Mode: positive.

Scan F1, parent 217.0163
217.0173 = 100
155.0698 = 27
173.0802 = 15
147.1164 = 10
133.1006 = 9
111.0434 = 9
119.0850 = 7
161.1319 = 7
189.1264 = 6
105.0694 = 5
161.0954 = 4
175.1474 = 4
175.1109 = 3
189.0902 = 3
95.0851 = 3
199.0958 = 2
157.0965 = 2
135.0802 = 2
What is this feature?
Low-mass fragments fit 111.0434 C6H7O2+. RT = 22.2 min

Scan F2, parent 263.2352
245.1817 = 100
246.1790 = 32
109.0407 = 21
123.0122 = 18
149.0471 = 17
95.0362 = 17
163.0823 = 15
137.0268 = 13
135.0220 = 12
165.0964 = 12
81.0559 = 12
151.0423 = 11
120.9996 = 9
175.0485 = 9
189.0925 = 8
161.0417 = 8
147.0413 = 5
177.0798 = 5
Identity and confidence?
The ion is C18H31O+. A better scan would help confirm this. Much of the strong signal is not assigned to this ion. RT = 22.4 min

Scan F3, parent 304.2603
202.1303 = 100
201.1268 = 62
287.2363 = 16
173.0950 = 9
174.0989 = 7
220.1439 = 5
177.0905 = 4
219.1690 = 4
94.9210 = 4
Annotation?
Tentative composition C20H34NO+. A better scan would help confirm this. RT = 22.4 min

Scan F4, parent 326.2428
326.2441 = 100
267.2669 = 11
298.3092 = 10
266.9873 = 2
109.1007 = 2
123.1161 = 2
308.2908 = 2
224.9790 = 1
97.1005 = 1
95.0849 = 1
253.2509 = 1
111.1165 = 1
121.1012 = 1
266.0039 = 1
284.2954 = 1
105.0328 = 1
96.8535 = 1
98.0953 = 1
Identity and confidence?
Low-mass fragments fit 123.1161 C9H15+, 121.1012 C9H13+, 111.1165 C8H15+, 109.1007 C8H13+, 97.1005 C7H13+, 95.0849 C7H11+. RT = 22.5 min

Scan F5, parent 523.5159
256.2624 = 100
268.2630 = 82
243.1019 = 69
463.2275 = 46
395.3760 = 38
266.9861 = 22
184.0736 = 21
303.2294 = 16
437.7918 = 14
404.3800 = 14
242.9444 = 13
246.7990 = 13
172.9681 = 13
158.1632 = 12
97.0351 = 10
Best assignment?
Tentatively N-[(hexadecanoylamino)methyl]hexadecanamide, CCCCCCCCCCCCCCCC(=O)NCNC(=O)CCCCCCCCCCCCCCC or a related isomer (C33H66N2O2, [M+H]+). RT = 23.7 min

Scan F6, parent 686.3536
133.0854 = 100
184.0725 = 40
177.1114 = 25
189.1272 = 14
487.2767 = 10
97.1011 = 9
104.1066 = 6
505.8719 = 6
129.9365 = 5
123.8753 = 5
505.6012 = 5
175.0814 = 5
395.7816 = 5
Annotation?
Low-mass fragments fit 133.0854 C6H13O3+, 104.1066 C5H14NO+, 97.1011 C7H13+. RT = 23.9 min

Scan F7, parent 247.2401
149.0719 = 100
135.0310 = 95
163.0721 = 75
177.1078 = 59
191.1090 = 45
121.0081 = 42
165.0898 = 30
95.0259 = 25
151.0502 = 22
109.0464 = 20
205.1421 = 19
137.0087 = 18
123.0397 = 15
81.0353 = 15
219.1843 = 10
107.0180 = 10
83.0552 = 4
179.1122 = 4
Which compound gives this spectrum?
The ion is C18H31+. A better scan would help confirm this. Much of the strong signal is not assigned to this ion. RT = 24.4 min

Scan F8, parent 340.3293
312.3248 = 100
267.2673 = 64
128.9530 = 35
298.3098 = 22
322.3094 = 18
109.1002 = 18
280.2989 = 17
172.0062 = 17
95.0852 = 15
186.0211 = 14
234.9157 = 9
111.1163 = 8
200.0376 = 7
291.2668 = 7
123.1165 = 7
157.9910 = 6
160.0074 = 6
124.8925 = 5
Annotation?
Low-mass fragments fit 123.1165 C9H15+, 111.1163 C8H15+, 109.1002 C8H13+, 95.0852 C7H11+. RT = 24.5 min

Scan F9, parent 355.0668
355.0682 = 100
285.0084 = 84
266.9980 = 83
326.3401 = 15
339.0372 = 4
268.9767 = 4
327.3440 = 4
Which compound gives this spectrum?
Likely siloxane background ion. RT = 25.4 min

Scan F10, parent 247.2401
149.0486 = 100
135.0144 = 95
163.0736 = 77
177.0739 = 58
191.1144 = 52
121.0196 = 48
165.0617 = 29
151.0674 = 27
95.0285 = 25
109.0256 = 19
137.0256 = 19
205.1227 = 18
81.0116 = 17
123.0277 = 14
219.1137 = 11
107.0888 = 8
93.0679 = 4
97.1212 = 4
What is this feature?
The ion is C18H31+. A better scan would help confirm this. Much of the strong signal is not assigned to this ion. RT = 25.5 min

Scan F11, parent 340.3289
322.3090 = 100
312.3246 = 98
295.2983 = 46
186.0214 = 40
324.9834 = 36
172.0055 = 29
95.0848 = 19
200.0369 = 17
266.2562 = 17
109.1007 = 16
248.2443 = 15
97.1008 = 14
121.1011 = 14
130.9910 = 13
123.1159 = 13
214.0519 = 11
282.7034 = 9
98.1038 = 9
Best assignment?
Low-mass fragments fit 123.1159 C9H15+, 121.1011 C9H13+, 109.1007 C8H13+, 97.1008 C7H13+, 95.0848 C7H11+. RT = 25.5 min

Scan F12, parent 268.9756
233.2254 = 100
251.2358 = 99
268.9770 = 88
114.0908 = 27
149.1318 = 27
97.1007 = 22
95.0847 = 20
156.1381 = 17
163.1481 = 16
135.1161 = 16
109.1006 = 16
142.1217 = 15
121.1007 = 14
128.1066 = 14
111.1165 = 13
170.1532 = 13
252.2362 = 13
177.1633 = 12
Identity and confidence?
Unknown. RT = 25.6 min

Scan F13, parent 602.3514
384.1906 = 100
165.9256 = 33
241.0934 = 6 C12H14N2NaO2+
219.1197 = 5
Annotation?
[M+Na]+ of C34H49N3O5, probably Cn1c(=O)n(Cc2cc(C(C)(C)C)c(O)c(C(C)(C)C)c2)c(=O)n(Cc2cc(C(C)(C)C)c(O)c(C(C)(C)C)c2)c1=O. A better scan would help confirm this. RT = 25.8 min.
Structure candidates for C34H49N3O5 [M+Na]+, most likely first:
0.73 Cn1c(=O)n(Cc2cc(C(C)(C)C)c(O)c(C(C)(C)C)c2)c(=O)n(Cc2cc(C(C)(C)C)c(O)c(C(C)(C)C)c2)c1=O
0.27 other

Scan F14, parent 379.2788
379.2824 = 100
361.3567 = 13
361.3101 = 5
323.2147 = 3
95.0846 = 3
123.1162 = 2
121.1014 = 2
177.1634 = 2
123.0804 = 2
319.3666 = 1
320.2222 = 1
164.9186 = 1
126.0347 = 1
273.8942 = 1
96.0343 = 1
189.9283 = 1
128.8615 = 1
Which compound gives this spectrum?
The ion is C21H40NaO4+. Another ion of the same compound would help confirm this. RT = 26.2 min

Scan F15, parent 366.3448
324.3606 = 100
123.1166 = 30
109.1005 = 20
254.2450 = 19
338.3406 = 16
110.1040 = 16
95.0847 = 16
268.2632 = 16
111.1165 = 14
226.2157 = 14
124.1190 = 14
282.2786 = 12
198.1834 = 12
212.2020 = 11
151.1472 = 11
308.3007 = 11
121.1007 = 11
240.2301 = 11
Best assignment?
Low-mass fragments fit 151.1472 C11H19+, 123.1166 C9H15+, 121.1007 C9H13+, 111.1165 C8H15+, 109.1005 C8H13+, 95.0847 C7H11+. RT = 26.2 min

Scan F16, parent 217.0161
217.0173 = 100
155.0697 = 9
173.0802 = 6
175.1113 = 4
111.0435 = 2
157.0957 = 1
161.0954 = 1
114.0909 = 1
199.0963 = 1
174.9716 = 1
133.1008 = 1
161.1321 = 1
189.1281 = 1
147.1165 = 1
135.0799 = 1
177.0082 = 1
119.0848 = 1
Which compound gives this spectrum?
Low-mass fragments fit 111.0435 C6H7O2+. RT = 26.2 min

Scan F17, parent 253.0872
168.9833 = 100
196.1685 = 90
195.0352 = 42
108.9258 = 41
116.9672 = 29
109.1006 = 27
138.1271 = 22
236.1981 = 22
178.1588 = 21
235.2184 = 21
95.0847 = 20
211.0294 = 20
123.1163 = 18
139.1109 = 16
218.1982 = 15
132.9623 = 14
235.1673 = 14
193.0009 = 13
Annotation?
Low-mass fragments fit 139.1109 C9H15O+, 123.1163 C9H15+, 109.1006 C8H13+, 95.0847 C7H11+. RT = 26.3 min

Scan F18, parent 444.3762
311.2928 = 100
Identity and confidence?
Formula candidates: C24H50N3O4+ (score 0.33, explains 48%). RT = 26.3 min

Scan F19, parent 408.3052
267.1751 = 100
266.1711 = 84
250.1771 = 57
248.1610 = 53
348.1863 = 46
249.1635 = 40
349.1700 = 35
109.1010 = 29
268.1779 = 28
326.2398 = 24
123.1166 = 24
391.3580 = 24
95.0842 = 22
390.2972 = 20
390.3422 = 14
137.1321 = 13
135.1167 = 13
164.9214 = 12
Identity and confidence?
Neutral losses: H2O to 390.2972. Low-mass fragments fit 137.1321 C10H17+, 135.1167 C10H15+, 123.1166 C9H15+, 109.1010 C8H13+. RT = 26.5 min

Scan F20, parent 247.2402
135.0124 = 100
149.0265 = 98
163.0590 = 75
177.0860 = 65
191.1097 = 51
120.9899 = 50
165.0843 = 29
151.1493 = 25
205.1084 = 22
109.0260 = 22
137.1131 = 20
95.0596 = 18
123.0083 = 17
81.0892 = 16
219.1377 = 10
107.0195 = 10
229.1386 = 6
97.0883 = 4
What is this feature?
The ion is C18H31+. A better scan would help confirm this. Much of the strong signal is not assigned to this ion. RT = 26.7 min

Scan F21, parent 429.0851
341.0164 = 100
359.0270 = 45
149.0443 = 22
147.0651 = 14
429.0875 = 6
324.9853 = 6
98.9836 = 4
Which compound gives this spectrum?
Likely siloxane background ion. RT = 27.0 min

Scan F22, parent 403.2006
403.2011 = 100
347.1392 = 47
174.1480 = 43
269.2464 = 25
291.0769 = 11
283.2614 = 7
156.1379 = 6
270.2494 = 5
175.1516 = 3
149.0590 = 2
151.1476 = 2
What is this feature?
Neutral losses: C4H8 to 347.1392. Low-mass fragments fit 174.1480 C9H20NO2+, 156.1379 C9H18NO+. RT = 27.2 min

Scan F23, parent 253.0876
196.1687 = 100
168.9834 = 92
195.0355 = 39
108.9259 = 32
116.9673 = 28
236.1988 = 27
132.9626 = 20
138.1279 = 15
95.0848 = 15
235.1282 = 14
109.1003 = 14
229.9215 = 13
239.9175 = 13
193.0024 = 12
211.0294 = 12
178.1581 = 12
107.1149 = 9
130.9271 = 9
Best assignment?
Low-mass fragments fit 109.1003 C8H13+, 95.0848 C7H11+. RT = 27.3 min

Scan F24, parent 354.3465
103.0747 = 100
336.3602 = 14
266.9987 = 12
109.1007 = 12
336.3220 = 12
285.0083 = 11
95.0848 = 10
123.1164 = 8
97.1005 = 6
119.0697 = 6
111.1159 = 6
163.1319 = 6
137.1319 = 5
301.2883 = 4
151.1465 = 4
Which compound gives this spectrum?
Low-mass fragments fit 123.1164 C9H15+, 119.0697 C5H11O3+, 111.1159 C8H15+, 109.1007 C8H13+, 103.0747 C5H11O2+, 97.1005 C7H13+, 95.0848 C7H11+. RT = 27.4 min

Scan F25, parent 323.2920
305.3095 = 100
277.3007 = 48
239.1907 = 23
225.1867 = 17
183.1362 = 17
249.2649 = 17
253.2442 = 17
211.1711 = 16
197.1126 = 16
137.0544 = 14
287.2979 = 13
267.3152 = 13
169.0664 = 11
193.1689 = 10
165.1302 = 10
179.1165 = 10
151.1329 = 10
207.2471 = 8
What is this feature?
The ion is C21H39O2+. A better scan would help confirm this. Much of the strong signal is not assigned to this ion. RT = 27.9 min

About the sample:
Species: Homo sapiens
Instrument: LTQ Orbitrap Velos
Study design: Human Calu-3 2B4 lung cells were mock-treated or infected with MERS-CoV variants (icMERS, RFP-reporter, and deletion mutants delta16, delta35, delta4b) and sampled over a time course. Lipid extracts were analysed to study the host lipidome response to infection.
Treatment: MERS-CoV expressing RFP infection
Method: lipidomics, positive mode
Material: Calu-3 2B4 cells
Time: 18 hours
Project: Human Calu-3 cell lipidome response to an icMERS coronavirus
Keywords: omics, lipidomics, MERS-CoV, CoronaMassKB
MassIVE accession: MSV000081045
